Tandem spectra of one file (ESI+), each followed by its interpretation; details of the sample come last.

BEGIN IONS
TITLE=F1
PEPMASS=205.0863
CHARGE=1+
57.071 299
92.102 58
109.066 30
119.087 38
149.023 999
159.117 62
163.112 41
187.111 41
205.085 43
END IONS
Ion formula C12H13O3+; adduct and structure open. The spectrum may be mixed. It comes off at 242 s. Collision energy 30.
Peak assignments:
  205.085 C12H13O3+ precursor
  149.023 C8H5O3+ loss of C4H8
  57.071 C4H9+
Possible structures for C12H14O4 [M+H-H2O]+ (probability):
  Monobutyl phthalate, CCCCOC(=O)c1ccccc1C(=O)O (30%)
  Diethyl phthalate, CCOC(=O)c1ccccc1C(=O)OCC (10%)
  none of these (60%)

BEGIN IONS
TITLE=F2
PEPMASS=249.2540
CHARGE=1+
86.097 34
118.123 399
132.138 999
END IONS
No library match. No formula scored well. By mass alone: 132.138 C7H18NO+, 118.123 C6H16NO+. It comes off at 246 s. Collision energy 30.

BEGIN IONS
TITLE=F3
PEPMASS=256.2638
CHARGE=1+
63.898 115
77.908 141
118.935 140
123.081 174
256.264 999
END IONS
Tentative composition C16H34NO+. It comes off at 241 s. Collision energy 30.

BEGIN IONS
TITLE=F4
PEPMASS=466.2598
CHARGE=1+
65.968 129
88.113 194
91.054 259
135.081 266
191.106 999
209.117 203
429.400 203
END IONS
Tentative composition C28H36NO5+. A better scan would help confirm this. It comes off at 242 s. Collision energy 30.

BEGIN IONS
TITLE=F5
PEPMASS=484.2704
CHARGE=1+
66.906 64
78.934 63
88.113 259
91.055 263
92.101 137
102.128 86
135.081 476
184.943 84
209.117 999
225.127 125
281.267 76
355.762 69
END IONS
Tentative composition C28H38NO6+. This ion alone may not settle the call. It comes off at 247 s. Collision energy 30.

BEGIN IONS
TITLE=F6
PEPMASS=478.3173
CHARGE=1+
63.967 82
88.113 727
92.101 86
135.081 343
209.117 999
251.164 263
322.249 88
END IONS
Tentative composition C27H44NO6+. This spectrum alone may not be enough to confirm it. The spectrum may be mixed. It comes off at 241 s. Collision energy 30.

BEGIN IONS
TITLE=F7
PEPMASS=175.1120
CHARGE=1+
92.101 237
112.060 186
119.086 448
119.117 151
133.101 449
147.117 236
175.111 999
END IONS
Ion formula C12H15O+; adduct and structure open. A better scan would help confirm this. It comes off at 246 s. Collision energy 30.
Peak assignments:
  175.111 C12H15O+ precursor
  133.101 C10H13+ loss of C2H2O
  119.086 C9H11+ loss of C3H4O

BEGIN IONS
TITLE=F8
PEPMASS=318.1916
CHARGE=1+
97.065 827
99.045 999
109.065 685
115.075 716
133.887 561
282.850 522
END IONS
Tentative composition C15H28NO6+. A better scan would help confirm this. It comes off at 241 s. Collision energy 30.
Peak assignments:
  115.075 C6H11O2+
  109.065 C7H9O+
  99.045 C5H7O2+
  97.065 C6H9O+

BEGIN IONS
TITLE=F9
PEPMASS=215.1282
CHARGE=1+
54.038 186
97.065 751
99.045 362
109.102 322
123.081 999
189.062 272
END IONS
Ion C11H19O4+, likely [M+H]+ of C11H18O4; structure open. It comes off at 243 s. Collision energy 30.
Peak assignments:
  123.081 C8H11O+ loss of C3H8O3
  109.102 C8H13+
  99.045 C5H7O2+
  97.065 C6H9O+

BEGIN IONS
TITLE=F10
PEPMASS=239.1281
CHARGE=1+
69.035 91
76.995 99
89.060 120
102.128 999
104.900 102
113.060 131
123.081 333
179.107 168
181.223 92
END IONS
Ion formula C13H19O4+; adduct and structure open. May be an in-source fragment. Some main peaks are unassigned, so the spectrum may be mixed. The spectrum may be mixed. It comes off at 246 s. Collision energy 30.

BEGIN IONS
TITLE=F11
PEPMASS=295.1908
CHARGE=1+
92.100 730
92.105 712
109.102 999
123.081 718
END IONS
Tentative composition C17H27O4+. The spectrum may be mixed. It comes off at 242 s. Collision energy 30.
Peak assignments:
  123.081 C8H11O+
  109.102 C8H13+

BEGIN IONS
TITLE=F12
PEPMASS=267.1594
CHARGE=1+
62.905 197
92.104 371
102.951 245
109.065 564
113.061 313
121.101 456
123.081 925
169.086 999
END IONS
Ion formula C15H23O4+; adduct and structure open. It comes off at 241 s. Collision energy 30.
Peak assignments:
  123.081 C8H11O+
  121.101 C9H13+
  113.061 C6H9O2+
  109.065 C7H9O+

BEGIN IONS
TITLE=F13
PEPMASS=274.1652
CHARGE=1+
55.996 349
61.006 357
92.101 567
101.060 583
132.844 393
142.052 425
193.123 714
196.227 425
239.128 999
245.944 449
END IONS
Ion formula C13H24NO5+; adduct and structure open. A better scan would help confirm this. It comes off at 245 s. Collision energy 30.

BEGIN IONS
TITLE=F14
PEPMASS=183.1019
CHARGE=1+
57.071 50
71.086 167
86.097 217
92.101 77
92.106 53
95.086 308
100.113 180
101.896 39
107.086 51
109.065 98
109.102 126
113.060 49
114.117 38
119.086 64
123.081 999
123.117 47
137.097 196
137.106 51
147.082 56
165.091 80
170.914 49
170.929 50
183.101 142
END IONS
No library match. No formula scored well. Mass differences fit C2H4O2 to 123.081. By mass alone: 137.097 C9H13O+, 119.086 C9H11+, 109.102 C8H13+, 109.065 C7H9O+, 107.086 C8H11+, 95.086 C7H11+, 71.086 C5H11+. The spectrum may be mixed. It comes off at 247 s. Collision energy 30.

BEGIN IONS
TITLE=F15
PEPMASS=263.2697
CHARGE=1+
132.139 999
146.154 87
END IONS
Possibly a dimer of the ion at 132.139. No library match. No formula scored well. By mass alone: 146.154 C8H20NO+, 132.139 C7H18NO+. It comes off at 243 s. Collision energy 30.

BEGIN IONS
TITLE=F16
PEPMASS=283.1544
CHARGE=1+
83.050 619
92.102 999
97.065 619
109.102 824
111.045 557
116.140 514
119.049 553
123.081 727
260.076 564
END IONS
Tentative composition C15H23O5+. The spectrum may be mixed. It comes off at 242 s. Collision energy 30.
Peak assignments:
  123.081 C8H11O+
  119.049 C8H7O+
  111.045 C6H7O2+
  109.102 C8H13+
  97.065 C6H9O+
  83.050 C5H7O+

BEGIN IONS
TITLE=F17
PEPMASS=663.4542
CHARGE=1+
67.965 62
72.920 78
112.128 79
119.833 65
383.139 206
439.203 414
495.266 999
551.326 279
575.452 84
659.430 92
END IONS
Ion formula C42H64O4P+; adduct and structure open. A better scan would help confirm this. It comes off at 246 s. Collision energy 30.

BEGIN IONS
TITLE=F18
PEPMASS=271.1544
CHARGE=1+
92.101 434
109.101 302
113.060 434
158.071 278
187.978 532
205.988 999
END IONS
Tentative composition C14H23O5+. This ion alone may not settle the call. Some main peaks are unassigned, so the spectrum may be mixed. The spectrum may be mixed. It comes off at 245 s. Collision energy 30.

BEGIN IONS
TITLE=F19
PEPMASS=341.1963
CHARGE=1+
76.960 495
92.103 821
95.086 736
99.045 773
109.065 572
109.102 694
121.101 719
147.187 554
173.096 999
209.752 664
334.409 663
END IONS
Tentative composition C18H29O6+. This spectrum alone may not be enough to confirm it. The spectrum may be mixed. It comes off at 242 s. Collision energy 30.

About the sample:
Organism or sample type: Homo sapiens
Mass spectrometer: Thermo Q Exactive Orbitrap
This injection: strain: A375; method: positive ion mode, C18 reversed phase; material: melanoma cells; extract: methanol; chromatography: Reversed phase; Phenomenex Kinetex C18 (30 x 2.1mm,1.7 um)
Project: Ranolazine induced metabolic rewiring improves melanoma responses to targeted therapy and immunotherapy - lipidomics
